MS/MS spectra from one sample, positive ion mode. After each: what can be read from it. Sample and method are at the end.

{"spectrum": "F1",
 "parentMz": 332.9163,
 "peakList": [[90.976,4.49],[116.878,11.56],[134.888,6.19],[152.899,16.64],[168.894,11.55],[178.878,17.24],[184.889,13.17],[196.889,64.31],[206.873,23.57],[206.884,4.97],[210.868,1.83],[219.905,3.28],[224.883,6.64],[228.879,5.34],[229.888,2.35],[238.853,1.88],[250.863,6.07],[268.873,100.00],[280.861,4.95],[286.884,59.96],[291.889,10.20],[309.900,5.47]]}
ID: Likely inorganic or metal-containing ion. tR 10.1 min.

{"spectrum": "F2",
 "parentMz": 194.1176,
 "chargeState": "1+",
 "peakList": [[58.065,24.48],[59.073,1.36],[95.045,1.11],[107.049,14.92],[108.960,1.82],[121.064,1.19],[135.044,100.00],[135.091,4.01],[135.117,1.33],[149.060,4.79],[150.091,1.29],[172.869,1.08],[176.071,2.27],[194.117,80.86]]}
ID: Likely formula C11H16NO2 ([M]+, ion C11H16NO2+). tR 10.1 min.
Possible structures for C11H16NO2 [M]+ (probability): (4-carboxyphenyl)methyl-trimethylazanium, C[N+](C)(C)Cc1ccc(C(=O)O)cc1 0.57; (3-carboxyphenyl)methyl-trimethylazanium, C[N+](C)(C)Cc1cccc(C(=O)O)c1 0.06; not listed 0.37
Assigned peaks: 58.065 = C3H8N+; 107.049 = C7H7O+; 135.044 = C8H7O2+; 149.060 = C9H9O2+; 194.117 = precursor

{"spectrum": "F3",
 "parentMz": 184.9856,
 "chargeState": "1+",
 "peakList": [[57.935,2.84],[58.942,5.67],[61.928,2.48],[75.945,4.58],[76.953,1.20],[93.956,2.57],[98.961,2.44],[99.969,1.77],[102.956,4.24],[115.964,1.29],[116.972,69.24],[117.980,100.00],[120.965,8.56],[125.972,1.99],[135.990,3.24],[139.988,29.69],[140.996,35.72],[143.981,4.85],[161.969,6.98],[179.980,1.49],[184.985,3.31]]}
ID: Likely inorganic or metal-containing ion. tR 10.1 min.

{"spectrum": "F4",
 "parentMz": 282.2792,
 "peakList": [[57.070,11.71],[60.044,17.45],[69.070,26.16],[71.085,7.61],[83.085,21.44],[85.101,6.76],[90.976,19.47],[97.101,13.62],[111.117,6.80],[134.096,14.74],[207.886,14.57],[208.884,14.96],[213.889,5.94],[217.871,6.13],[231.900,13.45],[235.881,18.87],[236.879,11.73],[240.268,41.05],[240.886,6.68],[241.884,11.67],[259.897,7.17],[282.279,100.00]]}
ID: The ion is C18H36NO+. tR 10.1 min.

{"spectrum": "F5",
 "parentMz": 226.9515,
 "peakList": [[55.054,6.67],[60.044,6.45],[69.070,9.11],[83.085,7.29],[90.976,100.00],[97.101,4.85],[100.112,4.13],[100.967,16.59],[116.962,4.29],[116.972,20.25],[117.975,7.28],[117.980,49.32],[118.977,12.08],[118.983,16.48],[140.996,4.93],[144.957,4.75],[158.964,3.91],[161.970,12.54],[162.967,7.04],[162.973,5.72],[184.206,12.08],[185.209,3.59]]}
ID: Likely inorganic or metal-containing ion. tR 10.2 min.

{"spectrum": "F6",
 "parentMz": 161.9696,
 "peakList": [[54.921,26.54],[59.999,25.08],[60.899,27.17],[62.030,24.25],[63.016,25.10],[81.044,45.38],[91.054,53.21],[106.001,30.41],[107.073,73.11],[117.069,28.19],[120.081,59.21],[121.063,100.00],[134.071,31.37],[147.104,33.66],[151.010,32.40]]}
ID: Not annotated. tR 10.2 min.

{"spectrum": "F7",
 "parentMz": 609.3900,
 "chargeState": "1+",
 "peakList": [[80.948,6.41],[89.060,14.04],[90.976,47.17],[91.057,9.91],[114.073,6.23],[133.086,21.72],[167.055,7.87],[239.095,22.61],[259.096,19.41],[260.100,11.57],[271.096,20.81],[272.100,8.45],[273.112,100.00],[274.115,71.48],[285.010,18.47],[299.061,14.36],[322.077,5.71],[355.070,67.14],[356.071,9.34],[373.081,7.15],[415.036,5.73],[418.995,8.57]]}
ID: Best ion formula, uncertain: C36H53N2O6+. tR 10.2 min.
Assigned peaks: 167.055 = C5H11O6+; 259.096 = C15H15O4+; 260.100 = C10H16N2O6+•; 271.096 = C16H15O4+; 273.112 = C16H17O4+; 274.115 = C11H18N2O6+•

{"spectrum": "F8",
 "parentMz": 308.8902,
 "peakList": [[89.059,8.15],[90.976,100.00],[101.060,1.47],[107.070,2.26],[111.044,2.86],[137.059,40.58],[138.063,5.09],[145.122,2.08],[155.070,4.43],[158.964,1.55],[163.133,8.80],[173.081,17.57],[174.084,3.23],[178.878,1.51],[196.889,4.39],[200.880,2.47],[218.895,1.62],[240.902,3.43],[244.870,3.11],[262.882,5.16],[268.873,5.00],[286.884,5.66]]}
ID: Low-mass fragments fit 89.059 C4H9O2+. tR 10.2 min.

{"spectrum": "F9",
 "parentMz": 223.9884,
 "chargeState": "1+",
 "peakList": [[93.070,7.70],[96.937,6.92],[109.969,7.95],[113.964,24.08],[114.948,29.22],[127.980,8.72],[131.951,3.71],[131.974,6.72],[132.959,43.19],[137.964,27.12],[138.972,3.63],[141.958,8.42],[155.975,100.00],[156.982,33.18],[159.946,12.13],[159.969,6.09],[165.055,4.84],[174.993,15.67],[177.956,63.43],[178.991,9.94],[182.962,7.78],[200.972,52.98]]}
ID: Likely inorganic or metal-containing ion. tR 10.2 min.

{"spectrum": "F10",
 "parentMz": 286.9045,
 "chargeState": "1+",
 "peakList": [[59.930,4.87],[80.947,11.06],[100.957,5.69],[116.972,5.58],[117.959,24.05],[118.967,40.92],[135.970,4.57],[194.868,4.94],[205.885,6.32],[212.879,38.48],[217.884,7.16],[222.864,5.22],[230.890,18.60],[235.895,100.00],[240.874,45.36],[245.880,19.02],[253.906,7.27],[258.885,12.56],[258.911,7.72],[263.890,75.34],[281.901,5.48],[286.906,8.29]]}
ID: Likely inorganic or metal-containing ion. tR 10.2 min.

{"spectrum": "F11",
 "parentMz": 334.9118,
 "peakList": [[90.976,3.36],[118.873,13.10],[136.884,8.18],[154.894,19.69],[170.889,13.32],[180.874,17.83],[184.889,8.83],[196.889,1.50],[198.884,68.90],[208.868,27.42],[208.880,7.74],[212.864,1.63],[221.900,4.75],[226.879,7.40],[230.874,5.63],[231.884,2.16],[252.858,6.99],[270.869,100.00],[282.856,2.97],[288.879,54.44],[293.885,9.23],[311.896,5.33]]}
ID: Likely inorganic or metal-containing ion. tR 10.2 min.

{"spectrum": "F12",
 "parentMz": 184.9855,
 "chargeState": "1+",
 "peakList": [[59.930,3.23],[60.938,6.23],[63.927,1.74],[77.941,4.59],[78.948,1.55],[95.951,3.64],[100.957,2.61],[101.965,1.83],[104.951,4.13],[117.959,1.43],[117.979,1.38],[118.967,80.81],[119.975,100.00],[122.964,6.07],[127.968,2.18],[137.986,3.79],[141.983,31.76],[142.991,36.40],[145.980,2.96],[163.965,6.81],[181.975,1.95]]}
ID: Likely inorganic or metal-containing ion. tR 10.2 min.

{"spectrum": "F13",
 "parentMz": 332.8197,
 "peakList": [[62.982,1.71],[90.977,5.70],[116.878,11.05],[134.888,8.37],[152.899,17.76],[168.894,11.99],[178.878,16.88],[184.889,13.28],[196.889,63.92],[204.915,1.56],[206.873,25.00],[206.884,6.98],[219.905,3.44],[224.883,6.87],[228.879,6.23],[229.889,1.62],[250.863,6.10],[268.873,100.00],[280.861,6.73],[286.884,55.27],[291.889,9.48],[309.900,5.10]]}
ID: Likely inorganic or metal-containing ion. tR 10.3 min.

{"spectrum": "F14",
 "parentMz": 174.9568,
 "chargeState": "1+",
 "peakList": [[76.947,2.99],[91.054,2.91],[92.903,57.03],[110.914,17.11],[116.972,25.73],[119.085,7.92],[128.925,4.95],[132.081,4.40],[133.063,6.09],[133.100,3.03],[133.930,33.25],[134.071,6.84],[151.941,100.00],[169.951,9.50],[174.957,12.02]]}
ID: Likely inorganic or metal-containing ion. tR 10.3 min.

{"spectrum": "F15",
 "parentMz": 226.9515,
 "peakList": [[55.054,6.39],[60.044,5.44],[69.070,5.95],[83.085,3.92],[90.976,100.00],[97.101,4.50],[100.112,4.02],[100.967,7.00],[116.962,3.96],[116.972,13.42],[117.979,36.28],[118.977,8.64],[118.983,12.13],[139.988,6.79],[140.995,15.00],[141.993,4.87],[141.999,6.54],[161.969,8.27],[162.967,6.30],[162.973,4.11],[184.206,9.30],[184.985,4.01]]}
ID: Likely inorganic or metal-containing ion. tR 10.3 min.

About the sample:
Mass spectrometer: Orbitrap Fusion Lumos
Study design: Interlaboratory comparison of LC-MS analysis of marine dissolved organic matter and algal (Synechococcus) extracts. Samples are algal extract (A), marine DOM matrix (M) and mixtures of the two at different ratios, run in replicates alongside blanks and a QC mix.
This injection: method: positive mode, MS2, Orbitrap Fusion Lumos; run type: pooled QC
Data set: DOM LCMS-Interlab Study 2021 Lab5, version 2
